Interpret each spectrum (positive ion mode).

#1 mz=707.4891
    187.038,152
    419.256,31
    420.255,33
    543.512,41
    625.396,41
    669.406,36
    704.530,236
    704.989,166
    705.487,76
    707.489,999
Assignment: Tentative composition C45H71O2S2+. This scan alone may not settle the call. Retention 11.5 min.

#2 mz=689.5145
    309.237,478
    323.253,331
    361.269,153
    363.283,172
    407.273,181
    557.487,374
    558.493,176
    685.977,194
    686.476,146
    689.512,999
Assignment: Formula candidates: C37H73N2O7S+ 0.57. Retention 11.5 min.

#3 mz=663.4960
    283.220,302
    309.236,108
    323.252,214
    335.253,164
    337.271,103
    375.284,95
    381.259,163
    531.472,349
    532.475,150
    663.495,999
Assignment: Unknown. Retention 11.5 min.

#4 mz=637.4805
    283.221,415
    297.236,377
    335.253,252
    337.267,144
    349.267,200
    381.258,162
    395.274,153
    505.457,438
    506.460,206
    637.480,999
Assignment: No confident match or formula. Retention 11.6 min.

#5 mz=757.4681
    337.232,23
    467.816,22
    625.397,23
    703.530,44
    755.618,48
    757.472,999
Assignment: Tentative composition C38H70NaO13+. Another ion of the same compound would help confirm this. Retention 11.6 min.

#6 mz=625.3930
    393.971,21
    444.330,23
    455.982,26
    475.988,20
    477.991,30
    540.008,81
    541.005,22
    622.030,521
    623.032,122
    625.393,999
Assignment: The ion is C32H58NaO10+. Another ion of the same compound would help confirm this. Retention 11.6 min.

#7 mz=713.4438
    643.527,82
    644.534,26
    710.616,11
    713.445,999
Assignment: The ion is C36H66NaO12+. Another ion of the same compound would help confirm this. Retention 11.7 min.

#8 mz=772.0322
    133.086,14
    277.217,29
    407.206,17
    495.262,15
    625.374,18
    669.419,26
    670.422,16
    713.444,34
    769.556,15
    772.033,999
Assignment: By mass alone: 133.086 C6H13O3+. Often a marker: 133.086 (polyethylene glycol unit); isomers are possible. Retention 11.7 min.

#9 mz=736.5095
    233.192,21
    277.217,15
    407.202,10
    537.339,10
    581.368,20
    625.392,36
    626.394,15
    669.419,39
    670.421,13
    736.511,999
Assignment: Unknown. Retention 11.7 min.

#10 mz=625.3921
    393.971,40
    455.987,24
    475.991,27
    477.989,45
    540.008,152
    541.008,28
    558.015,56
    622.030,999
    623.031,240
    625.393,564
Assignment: The ion is C32H58NaO10+. Another ion of the same compound would help confirm this. Much of the strong signal is not assigned to this ion. Retention 12.1 min.

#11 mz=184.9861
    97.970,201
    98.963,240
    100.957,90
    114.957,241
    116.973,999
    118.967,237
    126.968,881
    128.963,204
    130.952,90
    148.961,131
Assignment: Likely inorganic or metal-containing ion. Retention 12.2 min.

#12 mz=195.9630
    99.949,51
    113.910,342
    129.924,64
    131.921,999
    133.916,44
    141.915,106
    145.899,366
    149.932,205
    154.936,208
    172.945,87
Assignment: Likely inorganic or metal-containing ion. Retention 12.3 min.

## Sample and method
Organism or sample type: Homo sapiens
Acquired on: maXis
Preparation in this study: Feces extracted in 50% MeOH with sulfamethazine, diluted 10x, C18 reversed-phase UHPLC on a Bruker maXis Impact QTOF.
Treatment: with buffer
Extract: 50% methanol
Method: C18 RP-UHPLC, Bruker maXis Impact
Clinical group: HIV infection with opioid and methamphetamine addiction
Material: feces
Data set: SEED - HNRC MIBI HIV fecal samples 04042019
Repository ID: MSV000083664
